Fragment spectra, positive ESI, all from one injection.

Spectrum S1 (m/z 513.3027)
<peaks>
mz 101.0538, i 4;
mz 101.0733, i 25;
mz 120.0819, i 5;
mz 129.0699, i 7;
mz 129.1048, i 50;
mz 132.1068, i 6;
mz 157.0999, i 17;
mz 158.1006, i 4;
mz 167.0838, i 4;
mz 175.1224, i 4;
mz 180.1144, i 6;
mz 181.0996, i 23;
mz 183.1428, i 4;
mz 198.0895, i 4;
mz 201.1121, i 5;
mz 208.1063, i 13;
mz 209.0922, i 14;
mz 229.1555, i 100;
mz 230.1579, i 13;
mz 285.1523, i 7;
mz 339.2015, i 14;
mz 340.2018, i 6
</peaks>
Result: Likely formula C23H40N6O7 ([M+H]+, ion C23H41N6O7+). A better scan would help confirm this. (p = 0.91). RT = 158 s.
Assigned peaks: m/z 285.1523 C7H21N6O6+; m/z 229.1555 C11H21N2O3+; m/z 209.0922 C10H13N2O3+; m/z 181.0996 C9H13N2O2+; m/z 180.1144 C9H14N3O+; m/z 167.0838 C8H11N2O2+; m/z 157.0999 C12H13+; m/z 129.0699 C10H9+; m/z 120.0819 C8H10N+

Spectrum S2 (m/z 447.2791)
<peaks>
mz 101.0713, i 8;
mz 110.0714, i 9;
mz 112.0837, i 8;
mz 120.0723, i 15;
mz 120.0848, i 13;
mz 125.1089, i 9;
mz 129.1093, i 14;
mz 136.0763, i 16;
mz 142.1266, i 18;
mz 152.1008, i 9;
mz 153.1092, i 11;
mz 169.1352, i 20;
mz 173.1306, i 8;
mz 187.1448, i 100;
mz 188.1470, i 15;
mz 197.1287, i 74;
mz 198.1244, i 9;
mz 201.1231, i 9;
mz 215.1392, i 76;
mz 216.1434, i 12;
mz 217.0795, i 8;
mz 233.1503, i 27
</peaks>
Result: Small ions: 125.1089 C7H13N2+, 101.0713 C4H9N2O+. No confident formula. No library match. RT = 167 s

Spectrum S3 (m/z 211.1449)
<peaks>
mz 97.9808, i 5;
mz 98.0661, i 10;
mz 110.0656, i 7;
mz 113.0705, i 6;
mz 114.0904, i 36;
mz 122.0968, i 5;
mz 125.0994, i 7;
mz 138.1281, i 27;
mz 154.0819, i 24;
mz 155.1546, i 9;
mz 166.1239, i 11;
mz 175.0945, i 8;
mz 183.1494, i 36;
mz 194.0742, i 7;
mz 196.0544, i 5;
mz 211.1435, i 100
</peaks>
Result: [M+H]+ of C11H18N2O2; a weak lead is Cyclo(proline-leucine), CC(C)CC1NC(=O)C2CCCN2C1=O or something close to it. Class: Carboxylic acids and derivatives. (p = 0.56). RT = 168 s.
Possible structures for C11H18N2O2 [M+H]+ (probability): Cyclo(proline-leucine), CC(C)CC1NC(=O)C2CCCN2C1=O 34%; not listed 66%
Assigned peaks: m/z 211.1435 C11H19N2O2+ precursor; m/z 183.1494 C10H19N2O+ loss of CO; m/z 166.1239 C10H16NO+ loss of CH3NO; m/z 155.1546 C9H19N2+ loss of C2O2; m/z 138.1281 C9H16N+ loss of C2H3NO2; m/z 122.0968 C8H12N+ loss of C3H7NO2; m/z 114.0904 C6H12NO+ loss of C5H7NO; m/z 113.0705 C5H9N2O+ loss of C6H10O

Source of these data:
Source given for the study: animalia
Acquired on: maXis
Preparation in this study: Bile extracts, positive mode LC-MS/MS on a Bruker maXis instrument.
Material: bile
Method: positive mode LC-MS/MS, maXis
Dataset: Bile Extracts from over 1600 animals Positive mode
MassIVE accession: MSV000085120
